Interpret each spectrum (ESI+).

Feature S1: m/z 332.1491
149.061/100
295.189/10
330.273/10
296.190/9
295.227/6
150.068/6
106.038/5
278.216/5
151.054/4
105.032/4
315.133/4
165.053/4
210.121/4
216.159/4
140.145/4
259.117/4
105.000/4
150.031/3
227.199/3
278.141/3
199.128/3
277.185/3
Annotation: Best ion formula, uncertain: C18H22NO5+. It comes off at 3.9 min.
Peaks:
  151.054: C12H7+
  149.061: C9H9O2+
  105.032: C7H5O+

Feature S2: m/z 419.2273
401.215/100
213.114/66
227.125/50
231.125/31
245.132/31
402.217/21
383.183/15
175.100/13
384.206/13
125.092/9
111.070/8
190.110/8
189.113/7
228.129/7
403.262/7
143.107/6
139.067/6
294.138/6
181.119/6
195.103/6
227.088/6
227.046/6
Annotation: Best ion formula, uncertain: C20H35O9+. It comes off at 4.1 min.
Peaks:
  401.215: C20H33O8+ loss of H2O
  231.125: C11H19O5+
  227.088: C18H11+
  213.114: C11H17O4+
  195.103: C11H15O3+
  189.113: C9H17O4+
  143.107: C8H15O2+

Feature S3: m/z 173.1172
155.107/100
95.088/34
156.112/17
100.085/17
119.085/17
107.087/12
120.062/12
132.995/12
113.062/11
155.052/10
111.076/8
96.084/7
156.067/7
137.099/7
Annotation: C9H17O3+; most likely C9H16O3 as [M+H]+. No structure assigned. A better scan would help confirm this. It comes off at 3.8 min.
Candidates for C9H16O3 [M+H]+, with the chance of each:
  Hexacyclonate, O=C(O)CC1(CO)CCCCC1 0.22
  6-(2-hydroxybutyl)oxan-2-one, CCC(O)CC1CCCC(=O)O1 0.08
  FA 9:1+1O, O=CCCCCCCCC(=O)O 0.07
  8-oxo-nonanoic acid, CC(=O)CCCCCCC(=O)O 0.06
  something else 0.57
Peaks:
  155.107: C9H15O2+ loss of H2O
  119.085: C9H11+ loss of 3 H2O
  107.087: C8H11+ loss of CH6O3

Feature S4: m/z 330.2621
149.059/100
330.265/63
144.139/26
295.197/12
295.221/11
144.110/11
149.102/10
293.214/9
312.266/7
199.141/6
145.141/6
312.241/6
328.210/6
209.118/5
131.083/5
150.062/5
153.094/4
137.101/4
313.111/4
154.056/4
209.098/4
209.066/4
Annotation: Best ion formula, uncertain: C18H36NO4+. It comes off at 3.9 min.
Peaks:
  330.265: C18H36NO4+ precursor
  149.059: C9H9O2+
  144.139: C8H18NO+

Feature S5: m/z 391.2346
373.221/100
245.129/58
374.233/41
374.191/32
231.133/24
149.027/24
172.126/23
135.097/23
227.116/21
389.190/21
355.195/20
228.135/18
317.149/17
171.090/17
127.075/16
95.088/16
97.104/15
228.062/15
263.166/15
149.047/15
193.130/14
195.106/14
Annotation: Composition C19H35O8+; not identified further. A better scan would help confirm this. Some main peaks are unassigned, so the spectrum may be mixed. It comes off at 3.9 min.

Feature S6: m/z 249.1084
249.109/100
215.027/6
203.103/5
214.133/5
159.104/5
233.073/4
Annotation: Composition C12H18NaO4+; not identified further. This ion alone may not settle the call. It comes off at 3.7 min.

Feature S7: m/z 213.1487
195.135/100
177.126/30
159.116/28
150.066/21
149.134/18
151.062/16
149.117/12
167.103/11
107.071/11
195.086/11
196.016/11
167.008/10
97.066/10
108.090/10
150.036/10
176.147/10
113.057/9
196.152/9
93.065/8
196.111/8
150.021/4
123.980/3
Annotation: C12H21O3+; most likely C12H20O3 as [M+H]+. No structure assigned. It comes off at 4.2 min.

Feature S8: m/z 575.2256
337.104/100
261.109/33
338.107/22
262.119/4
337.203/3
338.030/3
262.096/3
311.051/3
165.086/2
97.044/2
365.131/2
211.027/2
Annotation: Best ion formula, uncertain: C31H36NaO9+. It comes off at 4.0 min.
Peaks:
  261.109: C13H18NaO4+

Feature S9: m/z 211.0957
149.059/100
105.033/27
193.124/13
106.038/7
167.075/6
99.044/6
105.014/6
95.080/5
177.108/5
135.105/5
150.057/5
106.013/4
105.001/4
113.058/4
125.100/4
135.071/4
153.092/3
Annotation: Likely 2-(2-Hydroxyethoxy)ethyl benzoate, O=C(OCCOCCO)c1ccccc1 (C11H14O4, [M+H]+). A better scan would help confirm this. It comes off at 3.9 min.
Candidates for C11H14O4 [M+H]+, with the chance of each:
  2-(2-Hydroxyethoxy)ethyl benzoate, O=C(OCCOCCO)c1ccccc1 0.77
  something else 0.23
Peaks:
  149.059: C9H9O2+ loss of C2H6O2
  113.058: C6H9O2+ loss of C5H6O2
  105.033: C7H5O+ benzoyl
  99.044: C5H7O2+

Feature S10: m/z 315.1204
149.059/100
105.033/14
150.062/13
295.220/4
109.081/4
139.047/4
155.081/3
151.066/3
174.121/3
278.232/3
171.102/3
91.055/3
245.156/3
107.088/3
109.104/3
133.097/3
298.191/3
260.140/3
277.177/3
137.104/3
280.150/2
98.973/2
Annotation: [M+H]+ of C18H18O5; best candidate, uncertain: Diethylene glycol dibenzoate, O=C(OCCOCCOC(=O)c1ccccc1)c1ccccc1. A better scan would help confirm this. It comes off at 4.2 min.
Candidates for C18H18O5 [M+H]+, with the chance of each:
  Diethylene glycol dibenzoate, O=C(OCCOCCOC(=O)c1ccccc1)c1ccccc1 0.50
  something else 0.50
Peaks:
  149.059: C9H9O2+
  105.033: C7H5O+

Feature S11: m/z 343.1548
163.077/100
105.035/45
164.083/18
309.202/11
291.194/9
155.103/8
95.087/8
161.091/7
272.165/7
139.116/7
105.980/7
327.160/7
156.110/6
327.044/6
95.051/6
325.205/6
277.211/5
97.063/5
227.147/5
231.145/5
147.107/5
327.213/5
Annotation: Likely Di(propylene glycol) dibenzoate, CC(COCC(C)OC(=O)c1ccccc1)OC(=O)c1ccccc1 or a close isomer (C20H22O5, [M+H]+). It comes off at 4.0 min.
Candidates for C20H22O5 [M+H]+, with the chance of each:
  Di(propylene glycol) dibenzoate, CC(COCC(C)OC(=O)c1ccccc1)OC(=O)c1ccccc1 0.43
  2-(2-benzoyloxypropoxy)propyl benzoate, CC(COC(=O)c1ccccc1)OCC(C)OC(=O)c1ccccc1 0.07
  3-(3-benzoyloxypropoxy)propyl benzoate, O=C(OCCCOCCCOC(=O)c1ccccc1)c1ccccc1 0.06
  3-(2-benzoyloxypropoxy)propyl benzoate, CC(COCCCOC(=O)c1ccccc1)OC(=O)c1ccccc1 0.03
  something else 0.41
Peaks:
  163.077: C10H11O2+
  105.035: C7H5O+
  95.087: C7H11+
  95.051: C6H7O+

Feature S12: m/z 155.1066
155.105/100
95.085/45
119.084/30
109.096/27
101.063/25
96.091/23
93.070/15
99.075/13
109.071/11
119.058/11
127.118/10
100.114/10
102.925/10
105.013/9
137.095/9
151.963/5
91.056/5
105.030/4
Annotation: C9H15O2+; most likely C9H14O2 as [M+H]+. No structure assigned. It comes off at 3.8 min.

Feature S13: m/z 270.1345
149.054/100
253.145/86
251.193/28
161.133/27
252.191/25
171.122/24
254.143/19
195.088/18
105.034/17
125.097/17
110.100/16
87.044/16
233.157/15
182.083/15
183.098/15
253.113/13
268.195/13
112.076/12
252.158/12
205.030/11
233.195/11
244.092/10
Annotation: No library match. No confident formula. By mass alone: 161.133 C12H17+, 87.044 C4H7O2+. It comes off at 4.2 min.

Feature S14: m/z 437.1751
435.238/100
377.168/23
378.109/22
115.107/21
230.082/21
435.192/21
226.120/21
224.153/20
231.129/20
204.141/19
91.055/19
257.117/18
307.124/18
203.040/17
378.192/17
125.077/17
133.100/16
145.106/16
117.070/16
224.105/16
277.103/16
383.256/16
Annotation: Composition C20H30NaO9+; not identified further. A better scan would help confirm this. It comes off at 4.2 min.

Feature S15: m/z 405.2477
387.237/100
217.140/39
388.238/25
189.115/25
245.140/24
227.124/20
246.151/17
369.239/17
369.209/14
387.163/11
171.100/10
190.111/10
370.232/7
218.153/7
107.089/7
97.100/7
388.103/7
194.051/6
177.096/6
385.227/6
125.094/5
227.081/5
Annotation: Composition C20H37O8+; not identified further. A better scan would help confirm this. Some main peaks are unassigned, so the spectrum may be mixed. It comes off at 4.2 min.

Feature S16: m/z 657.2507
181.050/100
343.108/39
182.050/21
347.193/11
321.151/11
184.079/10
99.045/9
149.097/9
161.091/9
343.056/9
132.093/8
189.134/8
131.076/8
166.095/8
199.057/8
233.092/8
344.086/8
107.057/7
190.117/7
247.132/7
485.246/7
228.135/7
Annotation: C34H41O13+; most likely C34H40O13 as [M+H]+. No structure assigned. A better scan would help confirm this. It comes off at 3.7 min.
Peaks:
  321.151: C21H21O3+
  247.132: C15H19O3+
  181.050: C9H9O4+
  149.097: C10H13O+
  99.045: C5H7O2+

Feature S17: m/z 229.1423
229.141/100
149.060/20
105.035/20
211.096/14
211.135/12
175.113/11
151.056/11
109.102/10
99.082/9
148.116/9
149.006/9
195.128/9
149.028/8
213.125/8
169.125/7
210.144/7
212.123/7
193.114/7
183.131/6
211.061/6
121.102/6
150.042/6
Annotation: Composition C12H21O4+; not identified further. A better scan would help confirm this. It comes off at 3.8 min.

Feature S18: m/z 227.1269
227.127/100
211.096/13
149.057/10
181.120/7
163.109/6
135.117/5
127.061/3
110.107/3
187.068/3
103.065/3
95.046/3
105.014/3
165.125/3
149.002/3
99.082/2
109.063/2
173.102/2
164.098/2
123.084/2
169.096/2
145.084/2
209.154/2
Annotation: Best ion formula, uncertain: C12H19O4+. It comes off at 3.7 min.

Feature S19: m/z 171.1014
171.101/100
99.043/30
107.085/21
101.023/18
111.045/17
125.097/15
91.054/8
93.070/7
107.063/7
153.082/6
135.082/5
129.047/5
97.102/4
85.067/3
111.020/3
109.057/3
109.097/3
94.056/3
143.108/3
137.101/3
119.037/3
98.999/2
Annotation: C9H15O3+; most likely C9H14O3 as [M+H]+. No structure assigned. It comes off at 4.1 min.
Candidates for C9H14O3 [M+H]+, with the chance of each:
  4-methoxy-2-propyl-2,3-dihydropyran-6-one, CCCC1CC(OC)=CC(=O)O1 0.10
  something else 0.90
Peaks:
  171.101: C9H15O3+ precursor
  143.108: C8H15O2+ loss of CO
  135.082: C9H11O+ loss of 2 H2O
  125.097: C8H13O+ loss of CH2O2
  111.045: C6H7O2+ loss of C3H8O
  107.085: C8H11+ loss of CH2O2 + H2O
  101.023: C4H5O3+ loss of C5H10
  99.043: C5H7O2+ loss of C4H8O
  97.102: C7H13+ loss of C2H2O3
  93.070: C7H9+ loss of C2H6O3
  91.054: C7H7+ loss of C2H8O3

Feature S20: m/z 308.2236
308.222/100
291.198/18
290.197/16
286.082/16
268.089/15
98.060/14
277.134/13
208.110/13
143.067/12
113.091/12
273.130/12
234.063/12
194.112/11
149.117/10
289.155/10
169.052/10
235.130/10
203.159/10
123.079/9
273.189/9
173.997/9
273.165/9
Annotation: Best ion formula, uncertain: C18H30NO3+. A better scan would help confirm this. It comes off at 3.7 min.

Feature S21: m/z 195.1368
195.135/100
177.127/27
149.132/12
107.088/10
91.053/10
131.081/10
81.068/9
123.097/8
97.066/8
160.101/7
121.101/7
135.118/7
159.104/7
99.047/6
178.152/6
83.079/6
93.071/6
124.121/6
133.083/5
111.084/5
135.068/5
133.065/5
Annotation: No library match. No confident formula. Losses from the precursor: H2O to 177.127, H2O + NH3 to 160.101, CH2O2 to 149.132, C2H4O2 to 135.118. By mass alone: 135.118 C10H15+, 93.071 C7H9+. It comes off at 4.2 min.

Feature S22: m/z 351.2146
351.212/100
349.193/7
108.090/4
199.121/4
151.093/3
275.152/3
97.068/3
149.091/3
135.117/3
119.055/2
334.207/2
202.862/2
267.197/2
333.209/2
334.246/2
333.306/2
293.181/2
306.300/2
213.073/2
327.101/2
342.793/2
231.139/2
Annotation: Best ion formula, uncertain: C18H32NaO5+. A better scan would help confirm this. It comes off at 3.8 min.

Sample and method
Species: Homo sapiens
Acquired on: maXis
Preparation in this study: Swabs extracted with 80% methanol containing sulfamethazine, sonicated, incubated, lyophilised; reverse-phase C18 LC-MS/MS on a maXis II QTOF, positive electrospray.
Run details: extract: 80% methanol; clinical group: deceased; treatment: decomposition of donor body outdoors; method: reverse phase C18, positive ESI, maXis II; material: skin swab
Title: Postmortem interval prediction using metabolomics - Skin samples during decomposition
